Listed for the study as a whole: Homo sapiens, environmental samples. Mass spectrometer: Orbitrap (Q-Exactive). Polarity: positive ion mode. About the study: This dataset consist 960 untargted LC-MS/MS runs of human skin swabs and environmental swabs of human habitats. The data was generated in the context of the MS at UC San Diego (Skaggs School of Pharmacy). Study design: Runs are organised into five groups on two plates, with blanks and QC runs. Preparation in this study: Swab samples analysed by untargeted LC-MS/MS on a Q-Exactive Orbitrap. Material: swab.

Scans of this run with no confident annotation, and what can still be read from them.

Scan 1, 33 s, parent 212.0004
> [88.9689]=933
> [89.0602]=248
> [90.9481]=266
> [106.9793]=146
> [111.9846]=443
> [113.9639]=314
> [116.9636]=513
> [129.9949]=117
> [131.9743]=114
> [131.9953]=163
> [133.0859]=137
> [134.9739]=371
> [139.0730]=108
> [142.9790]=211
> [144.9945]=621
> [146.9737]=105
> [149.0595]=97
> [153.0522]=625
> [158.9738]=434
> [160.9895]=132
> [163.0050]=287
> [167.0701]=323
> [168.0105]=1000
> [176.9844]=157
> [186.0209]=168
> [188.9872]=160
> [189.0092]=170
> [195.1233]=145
Likely iron adduct ion: FeC7H10NO3+.

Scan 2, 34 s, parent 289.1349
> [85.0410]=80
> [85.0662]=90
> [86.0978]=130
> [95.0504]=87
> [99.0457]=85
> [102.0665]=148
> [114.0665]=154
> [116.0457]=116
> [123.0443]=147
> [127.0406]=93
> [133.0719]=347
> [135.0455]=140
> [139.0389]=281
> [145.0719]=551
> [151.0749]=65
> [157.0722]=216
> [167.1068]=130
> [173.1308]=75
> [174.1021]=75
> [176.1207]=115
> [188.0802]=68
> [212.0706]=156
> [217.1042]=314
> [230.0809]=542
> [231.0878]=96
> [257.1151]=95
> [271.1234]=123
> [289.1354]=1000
Ion formula probably C8H17N8O4+. A better scan would help confirm this.
Peak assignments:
102.0665: C3H8N3O+
114.0665: C4H8N3O+
116.0457: C3H6N3O2+
145.0719: C4H9N4O2+
157.0722: C5H9N4O2+
217.1042: C6H13N6O3+ (C2H4N2O lost)
289.1354: C8H17N8O4+ (precursor)

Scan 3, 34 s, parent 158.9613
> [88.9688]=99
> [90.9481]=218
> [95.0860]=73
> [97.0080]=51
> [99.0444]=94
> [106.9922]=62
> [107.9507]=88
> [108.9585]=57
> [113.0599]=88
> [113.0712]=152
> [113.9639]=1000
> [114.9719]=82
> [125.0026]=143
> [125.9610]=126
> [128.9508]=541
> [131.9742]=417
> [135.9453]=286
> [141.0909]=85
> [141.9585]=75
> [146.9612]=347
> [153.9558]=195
Likely inorganic or metal-containing ion.

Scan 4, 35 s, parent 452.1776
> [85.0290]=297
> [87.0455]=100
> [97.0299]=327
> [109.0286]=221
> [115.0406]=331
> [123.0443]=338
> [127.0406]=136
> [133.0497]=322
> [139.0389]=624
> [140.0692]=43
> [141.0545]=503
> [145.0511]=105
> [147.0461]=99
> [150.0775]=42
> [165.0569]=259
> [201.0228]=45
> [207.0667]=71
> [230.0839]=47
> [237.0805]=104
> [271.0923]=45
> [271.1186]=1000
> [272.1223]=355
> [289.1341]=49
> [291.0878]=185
Ion formula probably C18H30NO12+.
Peak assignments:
85.0290: C4H5O2+
109.0286: C6H5O2+
123.0443: C7H7O2+
133.0497: C5H9O4+
139.0389: C7H7O3+
141.0545: C7H9O3+
165.0569: C12H7N+•
271.1186: C13H19O6+
291.0878: C15H15O6+

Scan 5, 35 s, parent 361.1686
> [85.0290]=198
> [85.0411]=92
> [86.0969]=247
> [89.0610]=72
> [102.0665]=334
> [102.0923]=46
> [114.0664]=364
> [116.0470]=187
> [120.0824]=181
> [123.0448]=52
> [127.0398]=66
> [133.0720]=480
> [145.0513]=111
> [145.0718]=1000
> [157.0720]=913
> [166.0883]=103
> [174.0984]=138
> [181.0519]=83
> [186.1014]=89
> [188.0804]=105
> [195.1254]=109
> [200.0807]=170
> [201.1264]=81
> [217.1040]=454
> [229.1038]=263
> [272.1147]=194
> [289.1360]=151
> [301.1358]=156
Fragments with one fitting formula: 127.0398 C6H7O3+, 123.0448 C7H7O2+, 114.0664 C4H8N3O+, 86.0969 C5H12N+, 85.0290 C4H5O2+. Formula candidates: C18H25N4O2S+ (76% of fragment height). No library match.

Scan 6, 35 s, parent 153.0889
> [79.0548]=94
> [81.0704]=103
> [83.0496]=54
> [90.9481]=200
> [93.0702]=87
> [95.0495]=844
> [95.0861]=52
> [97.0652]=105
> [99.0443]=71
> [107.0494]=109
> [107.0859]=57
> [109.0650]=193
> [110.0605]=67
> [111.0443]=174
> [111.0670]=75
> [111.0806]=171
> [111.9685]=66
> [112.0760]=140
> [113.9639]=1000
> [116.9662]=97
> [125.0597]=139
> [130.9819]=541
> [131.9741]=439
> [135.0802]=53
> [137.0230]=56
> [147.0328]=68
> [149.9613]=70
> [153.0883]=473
Fragments with one fitting formula: 112.0760 C6H10NO+, 111.0806 C7H11O+, 110.0605 C6H8NO+, 109.0650 C7H9O+, 107.0494 C7H7O+, 97.0652 C6H9O+, 95.0495 C6H7O+, 83.0496 C5H7O+, 81.0704 C6H9+, 79.0548 C6H7+. No formula scored well. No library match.

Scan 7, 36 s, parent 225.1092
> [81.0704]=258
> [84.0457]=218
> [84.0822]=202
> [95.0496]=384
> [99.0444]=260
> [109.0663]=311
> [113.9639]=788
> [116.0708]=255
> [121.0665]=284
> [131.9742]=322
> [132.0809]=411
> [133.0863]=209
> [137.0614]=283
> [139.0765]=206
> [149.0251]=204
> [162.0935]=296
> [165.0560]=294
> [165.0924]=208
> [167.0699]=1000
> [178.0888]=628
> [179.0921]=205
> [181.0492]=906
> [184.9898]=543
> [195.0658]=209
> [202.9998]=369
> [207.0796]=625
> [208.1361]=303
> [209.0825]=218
Fragments with one fitting formula: 133.0863 C6H13O3+, 116.0708 C5H10NO2+, 99.0444 C5H7O2+, 81.0704 C6H9+. No formula scored well. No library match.

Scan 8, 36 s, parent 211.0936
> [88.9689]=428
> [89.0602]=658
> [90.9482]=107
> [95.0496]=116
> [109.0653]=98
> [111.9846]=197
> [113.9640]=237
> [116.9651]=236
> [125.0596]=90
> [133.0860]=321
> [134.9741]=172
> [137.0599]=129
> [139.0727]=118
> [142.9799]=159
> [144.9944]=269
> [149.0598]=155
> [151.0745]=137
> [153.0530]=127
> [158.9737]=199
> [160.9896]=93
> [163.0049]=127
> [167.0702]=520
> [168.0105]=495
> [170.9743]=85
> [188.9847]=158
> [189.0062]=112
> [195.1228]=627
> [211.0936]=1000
Fragments with one fitting formula: 133.0860 C6H13O3+, 89.0602 C4H9O2+. No formula scored well. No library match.

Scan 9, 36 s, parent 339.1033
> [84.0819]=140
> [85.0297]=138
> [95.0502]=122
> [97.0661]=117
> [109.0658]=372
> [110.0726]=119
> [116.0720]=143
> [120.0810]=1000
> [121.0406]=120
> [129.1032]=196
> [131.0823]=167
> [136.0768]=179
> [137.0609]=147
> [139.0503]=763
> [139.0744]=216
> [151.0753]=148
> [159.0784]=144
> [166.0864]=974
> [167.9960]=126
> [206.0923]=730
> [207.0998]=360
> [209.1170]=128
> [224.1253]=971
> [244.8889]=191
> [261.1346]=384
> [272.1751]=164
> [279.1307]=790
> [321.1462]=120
Fragments with one fitting formula: 139.0503 C6H7N2O2+, 120.0810 C8H10N+. No formula scored well. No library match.

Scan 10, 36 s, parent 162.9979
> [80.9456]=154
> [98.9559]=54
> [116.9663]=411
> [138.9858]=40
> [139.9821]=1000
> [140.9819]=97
Likely inorganic or metal-containing ion.

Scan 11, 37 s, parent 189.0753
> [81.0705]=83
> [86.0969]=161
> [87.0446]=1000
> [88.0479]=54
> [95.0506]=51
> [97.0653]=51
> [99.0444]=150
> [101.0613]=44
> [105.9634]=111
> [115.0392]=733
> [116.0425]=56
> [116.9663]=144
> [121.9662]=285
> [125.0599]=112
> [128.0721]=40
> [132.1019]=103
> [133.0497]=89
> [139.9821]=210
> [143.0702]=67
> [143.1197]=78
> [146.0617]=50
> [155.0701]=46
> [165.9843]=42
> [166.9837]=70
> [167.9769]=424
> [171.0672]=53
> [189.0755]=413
Mass differences fit CH2O2 + H2O to 125.0599. Fragments with one fitting formula: 125.0599 C7H9O2+, 115.0392 C5H7O3+, 99.0444 C5H7O2+, 97.0653 C6H9O+, 87.0446 C4H7O2+, 81.0705 C6H9+. No formula scored well. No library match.

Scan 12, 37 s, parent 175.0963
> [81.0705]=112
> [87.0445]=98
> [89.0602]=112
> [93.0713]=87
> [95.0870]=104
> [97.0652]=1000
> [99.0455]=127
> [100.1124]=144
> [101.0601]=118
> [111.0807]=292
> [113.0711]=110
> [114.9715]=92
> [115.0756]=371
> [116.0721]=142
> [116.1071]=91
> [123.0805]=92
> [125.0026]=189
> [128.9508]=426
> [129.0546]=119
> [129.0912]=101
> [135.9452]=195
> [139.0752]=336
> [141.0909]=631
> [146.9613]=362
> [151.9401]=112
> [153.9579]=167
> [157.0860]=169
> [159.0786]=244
Likely formula C8H14O4 ([M+H]+, ion C8H15O4+).

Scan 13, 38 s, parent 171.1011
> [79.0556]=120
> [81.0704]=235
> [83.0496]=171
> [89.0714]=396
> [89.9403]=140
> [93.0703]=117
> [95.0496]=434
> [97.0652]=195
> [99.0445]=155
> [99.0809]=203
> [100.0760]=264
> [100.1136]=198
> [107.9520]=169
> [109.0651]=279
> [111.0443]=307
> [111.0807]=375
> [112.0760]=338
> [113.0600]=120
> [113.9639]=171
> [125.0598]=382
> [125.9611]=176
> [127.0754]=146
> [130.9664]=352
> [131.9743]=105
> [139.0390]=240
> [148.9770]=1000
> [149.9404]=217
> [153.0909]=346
Ion formula C9H15O3+; adduct and structure open. A better scan would help confirm this.

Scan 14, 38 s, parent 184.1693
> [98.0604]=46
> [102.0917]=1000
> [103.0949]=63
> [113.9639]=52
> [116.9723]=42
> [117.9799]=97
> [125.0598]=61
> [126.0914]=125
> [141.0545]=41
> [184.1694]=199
Likely formula C11H21NO ([M+H]+, ion C11H22NO+).
Peak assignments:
98.0604: C5H8NO+ (C6H14 lost)
102.0917: C5H12NO+ (C6H10 lost)
126.0914: C7H12NO+ (C4H10 lost)
184.1694: C11H22NO+ (precursor)

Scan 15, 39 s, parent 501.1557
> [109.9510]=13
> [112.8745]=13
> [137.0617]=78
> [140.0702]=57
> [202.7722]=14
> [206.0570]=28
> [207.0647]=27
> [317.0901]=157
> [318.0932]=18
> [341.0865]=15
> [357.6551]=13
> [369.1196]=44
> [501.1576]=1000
Ion formula probably C20H30NaO13+. A better scan would help confirm this.

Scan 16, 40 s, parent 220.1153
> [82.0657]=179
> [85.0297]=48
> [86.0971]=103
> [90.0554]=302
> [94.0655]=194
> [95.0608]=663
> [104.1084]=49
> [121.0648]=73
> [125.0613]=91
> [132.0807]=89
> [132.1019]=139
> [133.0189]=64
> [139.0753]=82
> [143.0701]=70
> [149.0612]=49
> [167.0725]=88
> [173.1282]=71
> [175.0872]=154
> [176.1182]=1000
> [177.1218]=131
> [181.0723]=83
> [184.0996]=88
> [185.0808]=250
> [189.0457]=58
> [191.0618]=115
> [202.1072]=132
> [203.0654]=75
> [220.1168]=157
Ion formula probably C9H18NO5+. Much of the strong signal is not assigned to this ion.

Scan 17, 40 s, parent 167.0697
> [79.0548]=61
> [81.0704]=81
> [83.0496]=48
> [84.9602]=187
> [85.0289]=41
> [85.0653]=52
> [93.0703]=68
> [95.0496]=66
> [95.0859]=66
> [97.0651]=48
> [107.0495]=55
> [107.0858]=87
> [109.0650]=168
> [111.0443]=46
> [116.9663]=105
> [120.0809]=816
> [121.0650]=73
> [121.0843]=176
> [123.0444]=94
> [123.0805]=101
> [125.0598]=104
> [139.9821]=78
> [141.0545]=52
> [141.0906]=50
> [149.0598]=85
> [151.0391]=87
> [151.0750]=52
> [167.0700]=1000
Mass differences fit H2O to 149.0598, C2H2O to 125.0598. Fragments with one fitting formula: 125.0598 C7H9O2+, 123.0444 C7H7O2+, 121.0650 C8H9O+, 111.0443 C6H7O2+, 109.0650 C7H9O+, 107.0858 C8H11+, 107.0495 C7H7O+, 97.0651 C6H9O+, 95.0859 C7H11+, 95.0496 C6H7O+, 93.0703 C7H9+, 85.0653 C5H9O+, 85.0289 C4H5O2+, 83.0496 C5H7O+, 81.0704 C6H9+, 79.0548 C6H7+. No formula scored well. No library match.

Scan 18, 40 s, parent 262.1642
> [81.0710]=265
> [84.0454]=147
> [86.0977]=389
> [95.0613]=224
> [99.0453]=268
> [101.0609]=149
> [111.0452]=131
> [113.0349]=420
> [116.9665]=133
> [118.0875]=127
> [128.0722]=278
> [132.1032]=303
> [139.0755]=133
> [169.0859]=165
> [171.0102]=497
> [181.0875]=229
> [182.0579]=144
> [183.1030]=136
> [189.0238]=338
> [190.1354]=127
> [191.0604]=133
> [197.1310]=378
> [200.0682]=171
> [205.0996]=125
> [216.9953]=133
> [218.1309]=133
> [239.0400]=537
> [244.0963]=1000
Ion formula C12H24NO5+; adduct and structure open. A better scan would help confirm this.

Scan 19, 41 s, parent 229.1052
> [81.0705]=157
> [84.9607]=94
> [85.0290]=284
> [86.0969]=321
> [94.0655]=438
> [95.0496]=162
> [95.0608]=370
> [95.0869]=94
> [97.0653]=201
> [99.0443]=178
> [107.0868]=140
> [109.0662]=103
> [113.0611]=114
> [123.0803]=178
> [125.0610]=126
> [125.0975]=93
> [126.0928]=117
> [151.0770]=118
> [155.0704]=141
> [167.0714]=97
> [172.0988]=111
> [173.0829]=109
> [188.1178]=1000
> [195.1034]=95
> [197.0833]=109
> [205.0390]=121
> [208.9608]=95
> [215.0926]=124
Fragments with one fitting formula: 155.0704 C8H11O3+, 95.0608 C5H7N2+, 94.0655 C6H8N+, 86.0969 C5H12N+. No formula scored well. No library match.
